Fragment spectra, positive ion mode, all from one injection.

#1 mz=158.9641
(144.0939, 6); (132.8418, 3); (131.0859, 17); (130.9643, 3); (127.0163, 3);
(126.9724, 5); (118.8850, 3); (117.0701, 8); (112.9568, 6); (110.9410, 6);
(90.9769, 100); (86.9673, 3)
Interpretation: Reads as inorganic or metal-containing ion. Retention time: 20.6 min.

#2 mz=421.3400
(421.3407, 41) C23H46N2NaO3+ precursor; (363.3350, 100) C21H44N2NaO+ (C2H2O2 lost); (318.2772, 69) C19H37NNaO+ (C4H9NO2 lost); (296.2951, 22) C19H38NO+ (C4H8NNaO2 lost); (126.0528, 84) C4H9NNaO2+;
(89.0600, 4); (57.0703, 3)
Interpretation: Likely pendecamaine, CCCCCCCCCCCCCCCC(=O)NCCC[N+](C)(C)CC(=O)[O-] or a close isomer (C23H46N2O3, [M+Na]+). Retention time: 20.7 min.
Structure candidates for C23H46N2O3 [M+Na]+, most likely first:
  pendecamaine, CCCCCCCCCCCCCCCC(=O)NCCC[N+](C)(C)CC(=O)[O-] 78%
  not listed 22%

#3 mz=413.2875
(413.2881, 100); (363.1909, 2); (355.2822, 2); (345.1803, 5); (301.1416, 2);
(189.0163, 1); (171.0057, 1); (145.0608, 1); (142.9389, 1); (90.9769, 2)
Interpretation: Ion formula C21H42NaO6+; adduct and structure open. This ion alone may not settle the call. Retention time: 20.8 min.

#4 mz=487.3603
(487.3618, 100) C25H52NaO7+ precursor; (469.3289, 1); (466.3011, 1); (133.0861, 1); (89.0599, 1);
(85.1013, 1) C6H13+; (71.0856, 1) C5H11+; (57.0701, 1) C4H9+
Interpretation: Ion formula probably C25H52NaO7+. Retention time: 20.6 min.
Structure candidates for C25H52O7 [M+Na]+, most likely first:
  CCCCCCCCCCCCCOCCOCCOCCOCCOCCOCCO 42%
  not listed 58%

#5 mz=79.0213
(79.0213, 100) C2H7OS+ precursor; (63.9979, 66); (62.9901, 2); (62.0187, 5); (61.0109, 22) C2H5S+ (H2O lost)
Interpretation: Best structure, with high confidence: Dimethyl sulfoxide, C[S+](C)[O-] (C2H6OS, [M+H]+). Retention time: 20.8 min.
Structure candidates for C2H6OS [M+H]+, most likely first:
  Dimethyl sulfoxide, C[S+](C)[O-] 90%
  not listed 10%

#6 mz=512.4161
(177.1124, 7) C8H17O4+; (133.0862, 44) C6H13O3+; (117.0913, 3); (113.1327, 2); (99.1171, 4) C7H15+;
(97.1015, 3); (89.0599, 100) C4H9O2+; (87.0443, 3); (85.1014, 18) C6H13+; (83.0857, 2);
(73.0649, 6) C4H9O+; (71.0857, 25) C5H11+; (57.0702, 24) C4H9+
Interpretation: Tentatively Dodecylheptaglycol, CCCCCCCCCCCCOCCOCCOCCOCCOCCOCCOCCO or a related isomer (C26H54O8, [M+NH4]+). Class: Organooxygen compounds. Retention time: 20.8 min.
Structure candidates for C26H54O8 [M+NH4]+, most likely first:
  Dodecylheptaglycol, CCCCCCCCCCCCOCCOCCOCCOCCOCCOCCOCCO 53%
  not listed 47%

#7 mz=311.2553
(311.2561, 100) C17H36NaO3+ precursor; (265.1962, 1); (177.8766, 1); (168.0949, 1); (152.0945, 1);
(142.9388, 3); (137.1325, 1) C10H17+ (C7H19NaO3 lost); (135.1166, 1) C10H15+ (C7H21NaO3 lost); (134.9716, 1); (123.1169, 1) C9H15+ (C8H21NaO3 lost);
(109.1014, 2) C8H13+; (95.0858, 1) C7H11+; (83.0857, 1) C6H11+; (71.0858, 1) C5H11+; (69.0699, 1) C5H9+;
(57.0701, 1) C4H9+; (55.0545, 1) C4H7+
Interpretation: Likely formula C17H36O3 ([M+Na]+, ion C17H36NaO3+). This ion alone may not settle the call. Retention time: 20.6 min.

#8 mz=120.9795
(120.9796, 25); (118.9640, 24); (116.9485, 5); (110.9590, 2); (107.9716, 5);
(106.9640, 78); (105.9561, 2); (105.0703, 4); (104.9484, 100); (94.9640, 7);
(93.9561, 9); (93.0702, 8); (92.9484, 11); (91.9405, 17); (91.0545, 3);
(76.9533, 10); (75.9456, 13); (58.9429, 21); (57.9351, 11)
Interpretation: Reads as inorganic or metal-containing ion. Retention time: 20.9 min.

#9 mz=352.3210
(335.2947, 42) C22H39O2+ (NH3 lost); (317.2849, 18) C22H37O+ (H2O + NH3 lost); (307.2995, 6) C21H39O+ (CH3NO lost); (299.2738, 7) C22H35+ (2 H2O + NH3 lost); (179.1434, 8) C12H19O+ (C10H23NO lost);
(173.1328, 8) C13H17+ (C9H25NO2 lost); (163.1488, 7) C12H19+ (C10H23NO2 lost); (161.1330, 14) C12H17+ (C10H25NO2 lost); (159.1172, 7) C12H15+ (C10H27NO2 lost); (153.1278, 7) C10H17O+ (C12H25NO lost);
(151.1485, 8) C11H19+; (149.1326, 9) C11H17+; (141.1276, 21) C9H17O+; (137.1326, 25) C10H17+; (135.1171, 10) C10H15+;
(123.1171, 39) C9H15+; (121.1016, 18) C9H13+; (109.1015, 73) C8H13+; (107.0860, 12) C8H11+; (97.1014, 22) C7H13+;
(97.0649, 7) C6H9O+; (95.0858, 94) C7H11+; (83.0856, 25) C6H11+; (81.0701, 100) C6H9+; (71.0857, 17) C5H11+;
(69.0701, 22) C5H9+; (67.0544, 44) C5H7+; (57.0702, 20) C4H9+
Interpretation: Tentatively the lipid FA 22:3 (C22H38O2, [M+NH4]+). Retention time: 20.6 min.

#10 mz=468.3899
(207.8707, 2); (177.1127, 9); (133.0862, 44); (99.1171, 5) C7H15+; (97.1015, 3);
(89.0599, 100); (87.0444, 3); (85.1014, 17) C6H13+; (73.0650, 5) C4H9O+; (71.0857, 26) C5H11+;
(69.0701, 2); (57.0702, 22) C4H9+
Interpretation: Tentatively Hexaethylene glycol monododecyl ether, CCCCCCCCCCCCOCCOCCOCCOCCOCCOCCO or a related isomer (C24H50O7, [M+NH4]+). Class: Organooxygen compounds. Retention time: 20.8 min.
Structure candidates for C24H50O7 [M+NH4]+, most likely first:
  Hexaethylene glycol monododecyl ether, CCCCCCCCCCCCOCCOCCOCCOCCOCCOCCO 57%
  not listed 43%

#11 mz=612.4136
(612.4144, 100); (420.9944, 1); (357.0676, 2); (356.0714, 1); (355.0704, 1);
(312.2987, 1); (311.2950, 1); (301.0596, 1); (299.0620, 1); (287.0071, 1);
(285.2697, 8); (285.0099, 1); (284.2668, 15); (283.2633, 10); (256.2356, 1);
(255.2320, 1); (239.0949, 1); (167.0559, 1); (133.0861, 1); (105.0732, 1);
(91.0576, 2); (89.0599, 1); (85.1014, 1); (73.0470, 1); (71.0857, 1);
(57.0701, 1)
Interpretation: Low-mass fragments fit 89.0599 C4H9O2+, 71.0857 C5H11+, 57.0701 C4H9+. Formula: undetermined. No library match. Retention time: 20.7 min.

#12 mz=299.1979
(299.2005, 100) C18H28NaO2+ precursor; (253.1958, 29); (252.2828, 12); (209.0922, 16); (173.9693, 11);
(173.1332, 11) C13H17+ (C5H11NaO2 lost); (145.1017, 14) C11H13+ (C7H15NaO2 lost); (123.1171, 20) C9H15+ (C9H13NaO2 lost); (107.0857, 23) C8H11+ (C10H17NaO2 lost); (95.0858, 16) C7H11+;
(90.0104, 16); (62.9820, 14)
Interpretation: Ion formula C18H28NaO2+; adduct and structure open. This ion alone may not settle the call. Retention time: 20.7 min.

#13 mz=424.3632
(239.1488, 6) C10H23O6+ (C12H27N lost); (195.1230, 2); (177.1124, 6); (169.1955, 3); (151.0967, 3);
(133.0861, 40); (121.0862, 2); (113.1328, 3); (99.1171, 3); (97.1016, 3);
(89.0599, 100); (85.1013, 21) C6H13+; (73.0649, 5) C4H9O+; (71.0857, 26) C5H11+; (57.0702, 26) C4H9+
Interpretation: Tentatively Laureth-5, CCCCCCCCCCCCOCCOCCOCCOCCOCCO or a related isomer (C22H46O6, [M+NH4]+). Class: Organooxygen compounds. Retention time: 20.8 min.
Structure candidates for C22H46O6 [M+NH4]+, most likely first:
  Laureth-5, CCCCCCCCCCCCOCCOCCOCCOCCOCCO 69%
  CCCCCC(C)CCCCCOCCOCCOCCOCCOCCO 7%
  CCCCCCCCC(C)CCOCCOCCOCCOCCOCCO 6%
  CCCCCCC(C)CCCCOCCOCCOCCOCCOCCO 3%
  not listed 15%

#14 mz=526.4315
(327.2020, 3); (177.1124, 12); (133.0862, 64); (89.0599, 100); (87.0443, 3);
(85.1014, 3); (71.0857, 5) C5H11+; (57.0702, 5) C4H9+
Interpretation: Tentatively CCCCCCCCCCCCCOCCOCCOCCOCCOCCOCCOCCO or a related isomer (C27H56O8, [M+NH4]+). Class: Organooxygen compounds. Retention time: 20.9 min.
Structure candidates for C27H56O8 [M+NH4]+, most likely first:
  CCCCCCCCCCCCCOCCOCCOCCOCCOCCOCCOCCO 69%
  CC(C)CCCCCCCCCCOCCOCCOCCOCCOCCOCCOCCO 4%
  not listed 27%

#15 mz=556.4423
(177.1125, 8) C8H17O4+; (169.1955, 2); (133.0862, 41) C6H13O3+; (117.0912, 4) C6H13O2+; (113.1326, 3);
(111.1171, 2); (99.1171, 4) C7H15+; (97.1014, 4); (89.0599, 100) C4H9O2+; (87.0443, 4) C4H7O2+;
(85.1014, 20) C6H13+; (83.0856, 3); (73.0650, 7) C4H9O+; (71.0857, 25) C5H11+; (69.0701, 2);
(59.0494, 2); (57.0702, 26) C4H9+
Interpretation: Likely Octaethylene glycol monododecyl ether, CCCCCCCCCCCCOCCOCCOCCOCCOCCOCCOCCOCCO or a close isomer (C28H58O9, [M+NH4]+). Class: Organooxygen compounds. Retention time: 20.8 min.
Structure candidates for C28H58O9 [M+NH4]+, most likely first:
  Octaethylene glycol monododecyl ether, CCCCCCCCCCCCOCCOCCOCCOCCOCCOCCOCCOCCO 74%
  not listed 26%

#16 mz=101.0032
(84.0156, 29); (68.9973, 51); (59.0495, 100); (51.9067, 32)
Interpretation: Ion formula C2H6NaOS+; adduct and structure open. This ion alone may not settle the call. Retention time: 20.8 min.

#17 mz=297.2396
(297.2401, 100) C16H34NaO3+ precursor; (208.0153, 1); (123.1167, 1) C9H15+ (C7H19NaO3 lost); (95.0857, 1) C7H11+; (83.0858, 2) C6H11+;
(81.0699, 1) C6H9+; (69.0700, 1) C5H9+; (62.9819, 1); (57.0701, 1) C4H9+
Interpretation: Likely 2-(2-dodecoxyethoxy)ethanol, CCCCCCCCCCCCOCCOCCO or a close isomer (C16H34O3, [M+Na]+). Class: Organooxygen compounds. This ion alone may not settle the call. Retention time: 20.8 min.

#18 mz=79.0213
(79.0213, 100) C2H7OS+ precursor; (63.9979, 65); (62.9901, 2); (62.0187, 5); (61.0109, 22) C2H5S+ (H2O lost)
Interpretation: Best structure, with high confidence: Dimethyl sulfoxide, C[S+](C)[O-] (C2H6OS, [M+H]+). Retention time: 20.6 min.
Structure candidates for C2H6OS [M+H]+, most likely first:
  Dimethyl sulfoxide, C[S+](C)[O-] 90%
  not listed 10%

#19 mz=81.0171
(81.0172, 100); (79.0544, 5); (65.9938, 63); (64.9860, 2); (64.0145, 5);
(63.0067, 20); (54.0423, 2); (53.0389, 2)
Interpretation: Precursor loses H2O to 63.0067. Formula: undetermined. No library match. Retention time: 20.6 min.

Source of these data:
Instrument: Q Exactive HF
Run details: extract: solid-phase extraction (HLB disk), acetonitrile/water 10:90; material: river surface water; setting: river, Luxembourg monitoring; method: LC-HRMS Q Exactive HF, positive mode
Data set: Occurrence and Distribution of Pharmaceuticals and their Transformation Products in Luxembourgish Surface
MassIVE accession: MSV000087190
